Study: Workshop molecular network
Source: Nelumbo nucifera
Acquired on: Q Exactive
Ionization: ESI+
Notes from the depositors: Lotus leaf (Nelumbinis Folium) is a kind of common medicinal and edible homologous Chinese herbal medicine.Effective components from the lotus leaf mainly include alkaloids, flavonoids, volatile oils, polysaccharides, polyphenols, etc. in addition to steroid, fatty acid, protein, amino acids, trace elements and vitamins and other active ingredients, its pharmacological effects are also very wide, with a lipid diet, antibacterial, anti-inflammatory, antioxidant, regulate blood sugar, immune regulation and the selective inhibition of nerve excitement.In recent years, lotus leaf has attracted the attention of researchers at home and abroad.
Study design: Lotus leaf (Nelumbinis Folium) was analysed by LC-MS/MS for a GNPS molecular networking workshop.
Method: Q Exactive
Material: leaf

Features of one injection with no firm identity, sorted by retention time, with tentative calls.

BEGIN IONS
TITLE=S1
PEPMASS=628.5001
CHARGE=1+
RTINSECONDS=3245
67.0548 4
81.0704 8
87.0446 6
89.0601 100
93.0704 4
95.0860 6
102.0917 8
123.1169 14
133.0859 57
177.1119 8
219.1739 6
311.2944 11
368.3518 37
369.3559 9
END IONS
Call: Ion formula probably C32H70NO10+. The call may need more than this one scan.
Fragment ions: m/z 67.0548 C5H7+ | m/z 81.0704 C6H9+ | m/z 87.0446 C4H7O2+ | m/z 89.0601 C4H9O2+ | m/z 95.0860 C7H11+ | m/z 123.1169 C9H15+ | m/z 133.0859 C6H13O3+ | m/z 177.1119 C8H17O4+ | m/z 219.1739 C15H23O+ | m/z 311.2944 C20H39O2+
Chance of each structure for C32H66O10 [M+NH4]+: 0.11 CCCCCCCCOCC(C)OCC(C)OCC(C)OCC(C)OCC(C)OCC(C)OCCOCCOCCO (in silico) | 0.89 not listed

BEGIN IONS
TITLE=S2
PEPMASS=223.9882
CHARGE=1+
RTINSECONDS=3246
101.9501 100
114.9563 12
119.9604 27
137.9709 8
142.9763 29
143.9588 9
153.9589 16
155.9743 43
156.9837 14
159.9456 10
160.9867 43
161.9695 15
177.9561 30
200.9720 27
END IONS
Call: Likely inorganic or metal-containing ion.

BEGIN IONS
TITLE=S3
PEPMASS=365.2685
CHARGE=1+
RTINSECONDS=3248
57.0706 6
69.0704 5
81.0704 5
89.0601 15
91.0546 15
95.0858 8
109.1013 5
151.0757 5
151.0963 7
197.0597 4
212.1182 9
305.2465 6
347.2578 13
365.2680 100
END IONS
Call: Likely formula C22H36O4 ([M+H]+, ion C22H37O4+).
Fragment ions: m/z 57.0706 C4H9+ | m/z 69.0704 C5H9+ | m/z 81.0704 C6H9+ | m/z 91.0546 C7H7+ | m/z 95.0858 C7H11+ | m/z 109.1013 C8H13+ | m/z 151.0757 C9H11O2+ | m/z 151.0963 C6H15O4+ | m/z 347.2578 C22H35O3+ | m/z 365.2680 C22H37O4+ (precursor)

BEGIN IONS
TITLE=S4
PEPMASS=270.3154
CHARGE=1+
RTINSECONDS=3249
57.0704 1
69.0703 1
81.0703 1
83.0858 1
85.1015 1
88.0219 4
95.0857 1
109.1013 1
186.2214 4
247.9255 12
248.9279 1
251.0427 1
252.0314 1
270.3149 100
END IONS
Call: Composition C18H40N+; not identified further.

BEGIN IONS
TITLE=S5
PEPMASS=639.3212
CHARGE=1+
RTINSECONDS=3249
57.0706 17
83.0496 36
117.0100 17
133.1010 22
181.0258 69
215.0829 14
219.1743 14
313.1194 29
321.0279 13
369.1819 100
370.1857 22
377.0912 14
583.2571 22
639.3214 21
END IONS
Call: By mass alone: 133.1010 C10H13+, 83.0496 C5H7O+. Formula: undetermined. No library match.

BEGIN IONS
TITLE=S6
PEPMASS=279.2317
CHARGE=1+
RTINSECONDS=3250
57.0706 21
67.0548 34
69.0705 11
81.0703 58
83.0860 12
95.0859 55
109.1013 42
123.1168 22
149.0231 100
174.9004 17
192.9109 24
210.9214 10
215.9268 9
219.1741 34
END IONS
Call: Composition C18H31O2+; not identified further.
Fragment ions: m/z 57.0706 C4H9+ | m/z 67.0548 C5H7+ | m/z 69.0705 C5H9+ | m/z 81.0703 C6H9+ | m/z 83.0860 C6H11+ | m/z 95.0859 C7H11+ | m/z 109.1013 C8H13+ | m/z 123.1168 C9H15+ | m/z 219.1741 C15H23O+

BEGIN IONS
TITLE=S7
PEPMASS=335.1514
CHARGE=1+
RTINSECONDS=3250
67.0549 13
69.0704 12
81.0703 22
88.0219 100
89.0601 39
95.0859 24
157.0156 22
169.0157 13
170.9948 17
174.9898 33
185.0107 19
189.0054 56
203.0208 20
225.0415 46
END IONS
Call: By mass alone: 95.0859 C7H11+, 89.0601 C4H9O2+, 81.0703 C6H9+, 69.0704 C5H9+. Often a marker: 89.0601 (polyethylene glycol unit); isomers are possible. Formula: undetermined. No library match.

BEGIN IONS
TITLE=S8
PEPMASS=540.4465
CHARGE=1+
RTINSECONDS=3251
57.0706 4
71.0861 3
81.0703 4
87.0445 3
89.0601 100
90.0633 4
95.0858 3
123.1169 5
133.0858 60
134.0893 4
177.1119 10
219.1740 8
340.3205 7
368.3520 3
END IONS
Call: Likely formula C28H58O8 ([M+NH4]+, ion C28H62NO8+).
Fragment ions: m/z 57.0706 C4H9+ | m/z 81.0703 C6H9+ | m/z 123.1169 C9H15+ | m/z 219.1740 C15H23O+
Chance of each structure for C28H58O8 [M+NH4]+: 0.21 CCCCCCCCCCCCCCOCCOCCOCCOCCOCCOCCOCCO | 0.08 CCCCCCCCCCCCC(C)OCCOCCOCCOCCOCCOCCOCCO (in silico) | 0.71 not listed

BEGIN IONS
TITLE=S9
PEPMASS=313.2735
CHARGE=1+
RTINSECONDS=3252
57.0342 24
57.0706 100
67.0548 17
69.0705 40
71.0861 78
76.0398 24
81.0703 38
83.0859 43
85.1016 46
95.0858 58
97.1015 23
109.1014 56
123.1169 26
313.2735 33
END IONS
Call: Probably MG 16:0, C19H38O4, as [M+H-H2O]+.
Fragment ions: m/z 57.0342 C3H5O+ | m/z 57.0706 C4H9+ | m/z 67.0548 C5H7+ | m/z 69.0705 C5H9+ | m/z 71.0861 C5H11+ | m/z 81.0703 C6H9+ | m/z 83.0859 C6H11+ | m/z 85.1016 C6H13+ | m/z 95.0858 C7H11+ | m/z 97.1015 C7H13+ | m/z 109.1014 C8H13+ | m/z 123.1169 C9H15+ | m/z 313.2735 C19H37O3+ (precursor)

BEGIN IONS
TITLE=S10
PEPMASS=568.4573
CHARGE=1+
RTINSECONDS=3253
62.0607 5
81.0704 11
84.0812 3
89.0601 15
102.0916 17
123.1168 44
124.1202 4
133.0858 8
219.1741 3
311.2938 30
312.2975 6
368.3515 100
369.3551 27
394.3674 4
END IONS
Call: Likely formula C33H61NO6 ([M+H]+, ion C33H62NO6+).
Fragment ions: m/z 62.0607 C2H8NO+ | m/z 81.0704 C6H9+ | m/z 102.0916 C5H12NO+ | m/z 123.1168 C9H15+ | m/z 368.3515 C23H46NO2+ | m/z 394.3674 C25H48NO2+
Chance of each structure for C33H61NO6 [M+H]+: 0.21 CCCCCCCCCCCCCCCCCC(=O)OCCN1C(C)(C)CC(OC(=O)CCC(=O)O)CC1(C)C (in silico) | 0.79 not listed

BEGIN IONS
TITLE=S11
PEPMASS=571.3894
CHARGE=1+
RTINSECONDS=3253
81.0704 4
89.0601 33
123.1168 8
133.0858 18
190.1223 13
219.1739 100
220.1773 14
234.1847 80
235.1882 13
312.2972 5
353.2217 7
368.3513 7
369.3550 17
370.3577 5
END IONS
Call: By mass alone: 133.0858 C6H13O3+, 123.1168 C9H15+, 89.0601 C4H9O2+. Often a marker: 133.0858 (polyethylene glycol unit), 89.0601 (polyethylene glycol unit); isomers are possible. Formula: undetermined. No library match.

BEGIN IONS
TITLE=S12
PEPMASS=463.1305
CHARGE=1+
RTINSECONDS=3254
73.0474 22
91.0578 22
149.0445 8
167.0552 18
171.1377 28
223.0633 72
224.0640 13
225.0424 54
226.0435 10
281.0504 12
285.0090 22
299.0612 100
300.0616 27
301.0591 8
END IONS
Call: By mass alone: 171.1377 C10H19O2+, 149.0445 C5H9O5+. Formula: undetermined. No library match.

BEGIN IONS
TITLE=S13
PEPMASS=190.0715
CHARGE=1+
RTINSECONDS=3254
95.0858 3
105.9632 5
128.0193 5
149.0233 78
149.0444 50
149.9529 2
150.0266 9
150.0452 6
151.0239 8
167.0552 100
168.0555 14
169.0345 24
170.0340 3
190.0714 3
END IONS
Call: Likely siloxane background ion.

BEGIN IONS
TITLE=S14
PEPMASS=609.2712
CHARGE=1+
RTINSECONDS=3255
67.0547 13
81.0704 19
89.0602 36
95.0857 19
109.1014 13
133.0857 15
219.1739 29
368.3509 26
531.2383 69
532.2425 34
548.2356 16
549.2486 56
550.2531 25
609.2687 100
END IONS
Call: By mass alone: 133.0857 C6H13O3+, 109.1014 C8H13+, 95.0857 C7H11+, 89.0602 C4H9O2+, 81.0704 C6H9+, 67.0547 C5H7+. Often a marker: 133.0857 (polyethylene glycol unit), 89.0602 (polyethylene glycol unit); isomers are possible. Formula: undetermined. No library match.

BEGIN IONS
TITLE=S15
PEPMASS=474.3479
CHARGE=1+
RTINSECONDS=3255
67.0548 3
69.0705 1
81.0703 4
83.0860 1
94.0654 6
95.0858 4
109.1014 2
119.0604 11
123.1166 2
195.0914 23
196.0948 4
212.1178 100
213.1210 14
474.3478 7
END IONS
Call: By mass alone: 119.0604 C7H7N2+, 94.0654 C6H8N+. Formula: undetermined. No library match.

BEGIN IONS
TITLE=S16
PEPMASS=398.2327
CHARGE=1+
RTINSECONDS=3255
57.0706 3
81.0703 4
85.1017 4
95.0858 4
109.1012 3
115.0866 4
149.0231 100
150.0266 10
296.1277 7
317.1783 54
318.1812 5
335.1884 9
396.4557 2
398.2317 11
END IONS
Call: Likely formula C24H31NO4 ([M+H]+, ion C24H32NO4+).
Fragment ions: m/z 81.0703 C6H9+ | m/z 85.1017 C6H13+ | m/z 95.0858 C7H11+ | m/z 149.0231 C8H5O3+ | m/z 296.1277 C18H18NO3+ | m/z 317.1783 C22H23NO+• | m/z 398.2317 C24H32NO4+ (precursor)
Chance of each structure for C24H31NO4 [M+H]+: 0.12 Diethylamino hydroxybenzoyl hexyl benzoate, CCCCCCOC(=O)c1ccccc1C(=O)c1ccc(N(CC)CC)cc1O | 0.88 not listed

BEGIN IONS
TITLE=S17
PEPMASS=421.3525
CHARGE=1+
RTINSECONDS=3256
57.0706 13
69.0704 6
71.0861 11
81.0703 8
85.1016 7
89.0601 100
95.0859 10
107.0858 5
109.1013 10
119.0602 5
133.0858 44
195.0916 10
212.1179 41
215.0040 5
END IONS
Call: Likely formula C23H48O6 ([M+H]+, ion C23H49O6+). Likely class: Organooxygen compounds.
Fragment ions: m/z 57.0706 C4H9+ | m/z 69.0704 C5H9+ | m/z 71.0861 C5H11+ | m/z 81.0703 C6H9+ | m/z 85.1016 C6H13+ | m/z 95.0859 C7H11+ | m/z 107.0858 C8H11+ | m/z 109.1013 C8H13+
Chance of each structure for C23H48O6 [M+H]+: 0.33 2-[2-[2-[2-(2-tridecoxyethoxy)ethoxy]ethoxy]ethoxy]ethanol, CCCCCCCCCCCCCOCCOCCOCCOCCOCCO | 0.07 CCCCCCCC(CCCCC)OCCOCCOCCOCCOCCO | 0.05 CCCCCCCCC(CCCC)OCCOCCOCCOCCOCCO | 0.55 not listed

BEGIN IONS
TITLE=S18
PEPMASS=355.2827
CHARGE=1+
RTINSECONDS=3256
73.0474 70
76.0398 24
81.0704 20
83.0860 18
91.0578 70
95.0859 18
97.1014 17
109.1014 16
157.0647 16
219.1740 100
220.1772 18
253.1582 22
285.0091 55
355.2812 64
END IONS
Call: By mass alone: 109.1014 C8H13+, 97.1014 C7H13+, 95.0859 C7H11+, 83.0860 C6H11+, 81.0704 C6H9+, 76.0398 C2H6NO2+. Formula: undetermined. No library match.

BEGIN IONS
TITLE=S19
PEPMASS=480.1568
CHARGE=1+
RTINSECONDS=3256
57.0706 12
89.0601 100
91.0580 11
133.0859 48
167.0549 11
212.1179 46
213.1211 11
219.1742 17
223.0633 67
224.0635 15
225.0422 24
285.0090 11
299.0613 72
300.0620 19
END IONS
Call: Ion formula probably C23H25F3N3O3S+. Another ion of the same compound would help confirm this.
Fragment ions: m/z 57.0706 C4H9+ | m/z 91.0580 C4H11S+ | m/z 212.1179 C13H14N3+ | m/z 219.1742 C15H23O+ | m/z 299.0613 C16H13NO3S+•

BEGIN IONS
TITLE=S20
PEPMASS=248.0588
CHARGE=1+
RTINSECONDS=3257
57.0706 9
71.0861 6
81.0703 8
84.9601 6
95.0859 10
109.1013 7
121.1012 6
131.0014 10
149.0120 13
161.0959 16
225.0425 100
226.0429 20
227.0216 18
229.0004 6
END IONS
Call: By mass alone: 109.1013 C8H13+, 95.0859 C7H11+, 81.0703 C6H9+. Formula: undetermined. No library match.

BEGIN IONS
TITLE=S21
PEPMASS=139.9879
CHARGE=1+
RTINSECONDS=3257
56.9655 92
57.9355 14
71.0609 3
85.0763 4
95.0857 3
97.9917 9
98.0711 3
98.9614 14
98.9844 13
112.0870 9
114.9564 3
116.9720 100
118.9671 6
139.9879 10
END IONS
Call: Likely inorganic or metal-containing ion.

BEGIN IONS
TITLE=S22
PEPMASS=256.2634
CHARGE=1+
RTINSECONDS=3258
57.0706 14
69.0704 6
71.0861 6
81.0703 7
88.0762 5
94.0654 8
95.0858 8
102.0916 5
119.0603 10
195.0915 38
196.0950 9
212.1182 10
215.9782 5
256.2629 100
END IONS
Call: Composition C16H34NO+; not identified further.

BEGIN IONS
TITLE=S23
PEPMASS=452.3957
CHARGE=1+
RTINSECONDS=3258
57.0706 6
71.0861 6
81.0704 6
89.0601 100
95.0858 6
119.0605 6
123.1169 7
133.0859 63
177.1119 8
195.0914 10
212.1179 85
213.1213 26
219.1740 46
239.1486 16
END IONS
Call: By mass alone: 133.0859 C6H13O3+, 123.1169 C9H15+, 119.0605 C7H7N2+, 95.0858 C7H11+, 89.0601 C4H9O2+, 81.0704 C6H9+, 71.0861 C5H11+. Often a marker: 133.0859 (polyethylene glycol unit), 89.0601 (polyethylene glycol unit); isomers are possible. Formula: undetermined. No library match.

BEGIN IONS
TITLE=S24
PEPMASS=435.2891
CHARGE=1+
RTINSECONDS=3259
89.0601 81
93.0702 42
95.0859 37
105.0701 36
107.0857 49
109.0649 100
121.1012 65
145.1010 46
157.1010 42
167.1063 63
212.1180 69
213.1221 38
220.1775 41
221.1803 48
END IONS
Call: By mass alone: 157.1010 C12H13+, 145.1010 C11H13+, 121.1012 C9H13+, 109.0649 C7H9O+, 107.0857 C8H11+, 105.0701 C8H9+, 95.0859 C7H11+, 93.0702 C7H9+, 89.0601 C4H9O2+. Often a marker: 89.0601 (polyethylene glycol unit); isomers are possible. Formula: undetermined. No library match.

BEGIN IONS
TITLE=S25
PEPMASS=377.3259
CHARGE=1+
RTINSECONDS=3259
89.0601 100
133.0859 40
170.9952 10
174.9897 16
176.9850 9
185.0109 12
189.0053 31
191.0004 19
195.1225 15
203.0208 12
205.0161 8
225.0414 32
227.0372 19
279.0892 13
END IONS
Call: Likely formula C21H44O5 ([M+H]+, ion C21H45O5+). Some main peaks are unassigned, so the spectrum may be mixed.

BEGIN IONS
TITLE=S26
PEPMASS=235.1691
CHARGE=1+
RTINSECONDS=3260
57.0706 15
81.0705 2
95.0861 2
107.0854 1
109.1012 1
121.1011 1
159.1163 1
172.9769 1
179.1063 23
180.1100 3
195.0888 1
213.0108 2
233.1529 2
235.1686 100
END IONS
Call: Tentatively 3,5-Ditert-butyl-4-hydroxybenzaldehyde, CC(C)(C)c1cc(C=O)cc(C(C)(C)C)c1O or a related isomer (C15H22O2, [M+H]+).
Fragment ions: m/z 57.0706 C4H9+ | m/z 81.0705 C6H9+ | m/z 95.0861 C7H11+ | m/z 107.0854 C8H11+ | m/z 109.1012 C8H13+ | m/z 121.1011 C9H13+ | m/z 159.1163 C12H15+ | m/z 179.1063 C11H15O2+ | m/z 235.1686 C15H23O2+ (precursor)
Chance of each structure for C15H22O2 [M+H]+: 0.41 3,5-Ditert-butyl-4-hydroxybenzaldehyde, CC(C)(C)c1cc(C=O)cc(C(C)(C)C)c1O | 0.06 3,5-Di-tert-butylsalicylaldehyde, CC(C)(C)c1cc(C=O)c(O)c(C(C)(C)C)c1 | 0.53 not listed

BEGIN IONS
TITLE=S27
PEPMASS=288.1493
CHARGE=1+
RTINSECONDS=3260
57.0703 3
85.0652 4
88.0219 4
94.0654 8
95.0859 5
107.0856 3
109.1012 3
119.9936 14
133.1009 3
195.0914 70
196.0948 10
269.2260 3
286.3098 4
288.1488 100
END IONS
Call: Tentatively Triphenylguanidine, c1ccc(N=C(Nc2ccccc2)Nc2ccccc2)cc1 or a related isomer (C19H17N3, [M+H]+). Likely class: Benzene and substituted derivatives.
Fragment ions: m/z 57.0703 C4H9+ | m/z 94.0654 C6H8N+ | m/z 95.0859 C7H11+ | m/z 195.0914 C13H11N2+ | m/z 288.1488 C19H18N3+ (precursor)
Chance of each structure for C19H17N3 [M+H]+: 0.24 Triphenylguanidine, c1ccc(N=C(Nc2ccccc2)Nc2ccccc2)cc1 | 0.07 C.I. Basic Red 9, N=C1C=CC(=C(c2ccc(N)cc2)c2ccc(N)cc2)C=C1 | 0.05 N=C1C=CC(=C(c2cccc(N)c2)c2cccc(N)c2)C=C1 | 0.64 not listed

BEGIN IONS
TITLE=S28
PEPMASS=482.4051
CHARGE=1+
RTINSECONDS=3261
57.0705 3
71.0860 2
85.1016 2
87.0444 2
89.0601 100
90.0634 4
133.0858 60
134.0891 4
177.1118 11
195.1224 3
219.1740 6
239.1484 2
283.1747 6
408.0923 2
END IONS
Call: Likely formula C25H52O7 ([M+NH4]+, ion C25H56NO7+).
Fragment ions: m/z 219.1740 C15H23O+ | m/z 283.1747 C12H27O7+
Chance of each structure for C25H52O7 [M+NH4]+: 0.15 CCCCCCCCCCCCCOCCOCCOCCOCCOCCOCCO | 0.08 CCCCCCCCCCCC(C)OCCOCCOCCOCCOCCOCCO (in silico) | 0.77 not listed

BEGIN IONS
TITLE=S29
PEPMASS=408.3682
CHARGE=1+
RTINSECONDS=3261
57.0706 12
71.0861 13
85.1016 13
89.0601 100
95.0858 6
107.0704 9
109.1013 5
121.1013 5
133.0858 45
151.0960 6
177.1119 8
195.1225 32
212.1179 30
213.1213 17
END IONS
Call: Ion formula probably C22H50NO5+. The call may need more than this one scan.
Fragment ions: m/z 57.0706 C4H9+ | m/z 71.0861 C5H11+ | m/z 85.1016 C6H13+ | m/z 95.0858 C7H11+ | m/z 107.0704 C4H11O3+ | m/z 109.1013 C8H13+ | m/z 121.1013 C9H13+ | m/z 151.0960 C6H15O4+ | m/z 195.1225 C8H19O5+
Chance of each structure for C22H46O5 [M+NH4]+: 0.30 2-[2-[2-(2-tetradecoxyethoxy)ethoxy]ethoxy]ethanol, CCCCCCCCCCCCCCOCCOCCOCCOCCO | 0.70 not listed
